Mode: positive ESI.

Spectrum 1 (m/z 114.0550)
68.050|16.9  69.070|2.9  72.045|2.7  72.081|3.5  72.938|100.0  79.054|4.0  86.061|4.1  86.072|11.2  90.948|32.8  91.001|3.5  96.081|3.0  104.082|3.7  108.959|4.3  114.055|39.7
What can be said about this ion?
Ion C5H8NO2+, likely [M+H]+ of C5H7NO2; structure open. Retention 6.5 min.

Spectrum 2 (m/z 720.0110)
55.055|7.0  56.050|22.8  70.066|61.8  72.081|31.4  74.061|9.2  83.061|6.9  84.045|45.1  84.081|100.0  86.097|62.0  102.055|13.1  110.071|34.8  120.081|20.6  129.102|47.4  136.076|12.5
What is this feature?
Fragments with one fitting formula: 120.081 C8H10N+, 110.071 C5H8N3+, 102.055 C4H8NO2+, 86.097 C5H12N+, 84.081 C5H10N+, 84.045 C4H6NO+, 83.061 C4H7N2+, 74.061 C3H8NO+, 72.081 C4H10N+, 70.066 C4H8N+, 56.050 C3H6N+, 55.055 C4H7+. Often a marker: 120.081 (phenylalanine immonium), 110.071 (histidine immonium), 86.097 (leucine or isoleucine immonium); isomers are possible. Retention 6.1 min.

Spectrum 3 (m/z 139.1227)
55.055|6.1[C4H7+]  56.966|26.1  69.070|6.0[C5H9+]  70.066|8.9[C4H8N+]  79.055|6.7[C6H7+]  81.070|6.1[C6H9+]  83.050|11.2  93.070|10.2[C7H9+]  97.065|7.8  97.076|18.2[C5H9N2+]  98.097|16.8[C6H12N+]  111.092|22.1[C6H11N2+]  115.970|11.3  139.123|100.0[C8H15N2+ (precursor)]
What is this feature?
Ion formula C8H15N2+; adduct and structure open. This scan alone may not settle the call. Retention 7.2 min.

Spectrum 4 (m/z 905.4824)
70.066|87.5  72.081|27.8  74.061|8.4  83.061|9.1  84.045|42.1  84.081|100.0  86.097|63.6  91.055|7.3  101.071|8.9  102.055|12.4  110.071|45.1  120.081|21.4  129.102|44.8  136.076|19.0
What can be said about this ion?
Fragments with one fitting formula: 120.081 C8H10N+, 110.071 C5H8N3+, 102.055 C4H8NO2+, 101.071 C4H9N2O+, 91.055 C7H7+, 86.097 C5H12N+, 84.081 C5H10N+, 84.045 C4H6NO+, 83.061 C4H7N2+, 74.061 C3H8NO+, 72.081 C4H10N+, 70.066 C4H8N+. Often a marker: 120.081 (phenylalanine immonium), 110.071 (histidine immonium), 86.097 (leucine or isoleucine immonium); isomers are possible. Retention 6.1 min.

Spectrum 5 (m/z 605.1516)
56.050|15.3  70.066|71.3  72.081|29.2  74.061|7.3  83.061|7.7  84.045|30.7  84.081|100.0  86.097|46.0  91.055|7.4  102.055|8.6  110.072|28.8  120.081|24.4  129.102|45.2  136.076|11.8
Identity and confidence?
Fragments with one fitting formula: 136.076 C8H10NO+, 120.081 C8H10N+, 110.072 C5H8N3+, 102.055 C4H8NO2+, 91.055 C7H7+, 86.097 C5H12N+, 84.081 C5H10N+, 84.045 C4H6NO+, 83.061 C4H7N2+, 74.061 C3H8NO+, 72.081 C4H10N+, 70.066 C4H8N+, 56.050 C3H6N+. Often a marker: 120.081 (phenylalanine immonium), 110.072 (histidine immonium), 86.097 (leucine or isoleucine immonium); isomers are possible. Retention 6.1 min.

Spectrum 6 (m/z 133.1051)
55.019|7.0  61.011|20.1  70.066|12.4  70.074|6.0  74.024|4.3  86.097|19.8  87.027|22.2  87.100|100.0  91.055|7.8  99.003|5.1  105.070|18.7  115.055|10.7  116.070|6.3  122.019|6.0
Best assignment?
Ion formula C6H14NO2+; adduct and structure open. The selected precursor is its M+1 isotope peak. Retention 6.3 min.

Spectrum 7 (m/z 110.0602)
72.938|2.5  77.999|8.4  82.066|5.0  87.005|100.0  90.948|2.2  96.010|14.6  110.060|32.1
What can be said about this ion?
Best ion formula, uncertain: C6H8NO+. Much of the strong signal is not assigned to this ion. Retention 7.0 min.

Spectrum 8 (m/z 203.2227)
58.066|10.8[C3H8N+]  72.081|8.3[C4H10N+]  84.081|25.4[C5H10N+]  84.960|8.8  86.097|10.7[C5H12N+]  112.112|100.0  115.954|11.3  129.139|88.3[C7H17N2+]  130.966|6.1  133.965|15.5  133.975|7.4  148.977|8.0  179.958|7.2  203.223|19.5[C10H27N4+ (precursor)]
Annotation?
Ion formula C10H27N4+; adduct and structure open. Class: Organonitrogen compounds. This scan alone may not settle the call. Retention 6.8 min.

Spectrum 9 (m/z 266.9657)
55.935|5.7  56.966|5.3  81.070|5.2  98.985|30.7[H4O4P+]  140.995|100.0[C2H6O5P+]  168.990|67.2[C3H6O6P+]  174.901|8.5  192.911|26.6  202.896|8.7  210.921|17.2  220.906|59.9  238.917|7.0  243.922|9.8  266.966|9.6[C3H9O10P2+ (precursor)]
What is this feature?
Best ion formula, uncertain: C3H9O10P2+. Another ion of the same compound would help confirm this. Retention 6.6 min.

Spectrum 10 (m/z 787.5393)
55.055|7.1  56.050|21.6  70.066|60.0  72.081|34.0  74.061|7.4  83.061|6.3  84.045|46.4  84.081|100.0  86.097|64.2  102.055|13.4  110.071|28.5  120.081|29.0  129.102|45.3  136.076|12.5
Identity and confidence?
Fragments with one fitting formula: 120.081 C8H10N+, 110.071 C5H8N3+, 102.055 C4H8NO2+, 86.097 C5H12N+, 84.081 C5H10N+, 84.045 C4H6NO+, 83.061 C4H7N2+, 74.061 C3H8NO+, 72.081 C4H10N+, 70.066 C4H8N+, 56.050 C3H6N+, 55.055 C4H7+. Often a marker: 120.081 (phenylalanine immonium), 110.071 (histidine immonium), 84.081 (lysine or pipecolate immonium); isomers are possible. Retention 6.1 min.

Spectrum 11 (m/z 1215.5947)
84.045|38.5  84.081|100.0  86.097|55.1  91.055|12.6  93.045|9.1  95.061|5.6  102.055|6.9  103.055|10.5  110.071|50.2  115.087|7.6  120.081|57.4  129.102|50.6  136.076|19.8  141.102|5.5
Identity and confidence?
Fragments with one fitting formula: 120.081 C8H10N+, 115.087 C5H11N2O+, 110.071 C5H8N3+, 103.055 C8H7+, 102.055 C4H8NO2+, 95.061 C5H7N2+, 93.045 C5H5N2+, 91.055 C7H7+, 86.097 C5H12N+, 84.081 C5H10N+, 84.045 C4H6NO+. Often a marker: 120.081 (phenylalanine immonium), 110.071 (histidine immonium), 86.097 (leucine or isoleucine immonium); isomers are possible. Retention 6.1 min.

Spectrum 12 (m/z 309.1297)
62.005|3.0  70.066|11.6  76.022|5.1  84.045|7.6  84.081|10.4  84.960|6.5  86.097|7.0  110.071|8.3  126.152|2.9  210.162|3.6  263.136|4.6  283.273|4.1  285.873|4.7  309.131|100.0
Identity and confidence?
Fragments with one fitting formula: 110.071 C5H8N3+, 86.097 C5H12N+, 84.081 C5H10N+, 84.045 C4H6NO+, 70.066 C4H8N+. Often a marker: 110.071 (histidine immonium), 86.097 (leucine or isoleucine immonium), 84.081 (lysine or pipecolate immonium); isomers are possible. Ranked ion formulas (unconfirmed): C12H17N6O4+, score 0.09. Retention 6.2 min.

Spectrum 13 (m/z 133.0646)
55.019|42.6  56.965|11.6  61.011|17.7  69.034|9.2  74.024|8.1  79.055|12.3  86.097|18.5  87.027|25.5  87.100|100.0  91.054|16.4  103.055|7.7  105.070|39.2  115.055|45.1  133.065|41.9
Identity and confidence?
Precursor loses H2O to 115.055, CO to 105.070, C2H2O to 91.054, C6H6 to 55.019. Fragments with one fitting formula: 115.055 C9H7+, 105.070 C8H9+, 103.055 C8H7+, 91.054 C7H7+, 86.097 C5H12N+, 79.055 C6H7+, 69.034 C4H5O+, 55.019 C3H3O+. Often a marker: 91.054 (benzyl or tropylium), 86.097 (leucine or isoleucine immonium); isomers are possible. Retention 6.9 min.

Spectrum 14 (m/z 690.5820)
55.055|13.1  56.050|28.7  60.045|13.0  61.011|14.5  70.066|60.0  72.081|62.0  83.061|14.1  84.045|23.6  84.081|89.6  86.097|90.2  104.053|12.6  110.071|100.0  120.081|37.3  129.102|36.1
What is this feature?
Fragments with one fitting formula: 120.081 C8H10N+, 110.071 C5H8N3+, 86.097 C5H12N+, 84.081 C5H10N+, 84.045 C4H6NO+, 83.061 C4H7N2+, 72.081 C4H10N+, 70.066 C4H8N+, 60.045 C2H6NO+, 56.050 C3H6N+, 55.055 C4H7+. Often a marker: 120.081 (phenylalanine immonium), 110.071 (histidine immonium), 86.097 (leucine or isoleucine immonium); isomers are possible. Retention 6.1 min.

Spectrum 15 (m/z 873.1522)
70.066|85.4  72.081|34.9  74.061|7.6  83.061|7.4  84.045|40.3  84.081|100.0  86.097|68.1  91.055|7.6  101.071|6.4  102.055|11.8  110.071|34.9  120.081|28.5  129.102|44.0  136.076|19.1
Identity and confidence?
Fragments with one fitting formula: 120.081 C8H10N+, 110.071 C5H8N3+, 102.055 C4H8NO2+, 101.071 C4H9N2O+, 91.055 C7H7+, 86.097 C5H12N+, 84.081 C5H10N+, 84.045 C4H6NO+, 83.061 C4H7N2+, 74.061 C3H8NO+, 72.081 C4H10N+, 70.066 C4H8N+. Often a marker: 120.081 (phenylalanine immonium), 110.071 (histidine immonium), 86.097 (leucine or isoleucine immonium); isomers are possible. Retention 6.0 min.

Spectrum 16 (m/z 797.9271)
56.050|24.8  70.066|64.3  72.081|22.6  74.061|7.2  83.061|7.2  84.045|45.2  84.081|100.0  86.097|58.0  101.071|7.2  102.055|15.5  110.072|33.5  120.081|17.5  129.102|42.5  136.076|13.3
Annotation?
Fragments with one fitting formula: 136.076 C8H10NO+, 120.081 C8H10N+, 110.072 C5H8N3+, 102.055 C4H8NO2+, 101.071 C4H9N2O+, 86.097 C5H12N+, 84.081 C5H10N+, 84.045 C4H6NO+, 83.061 C4H7N2+, 74.061 C3H8NO+, 72.081 C4H10N+, 70.066 C4H8N+, 56.050 C3H6N+. Often a marker: 120.081 (phenylalanine immonium), 110.072 (histidine immonium), 86.097 (leucine or isoleucine immonium); isomers are possible. Retention 6.1 min.

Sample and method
Source: Golden Syrian hamster
Instrument: Q Exactive Plus
Preparation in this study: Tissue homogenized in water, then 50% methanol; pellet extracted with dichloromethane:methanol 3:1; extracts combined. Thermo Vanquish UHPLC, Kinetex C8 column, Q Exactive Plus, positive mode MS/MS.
Material: gut
Treatment: no antibiotics
Health: infected with Leishmania donovani
Method: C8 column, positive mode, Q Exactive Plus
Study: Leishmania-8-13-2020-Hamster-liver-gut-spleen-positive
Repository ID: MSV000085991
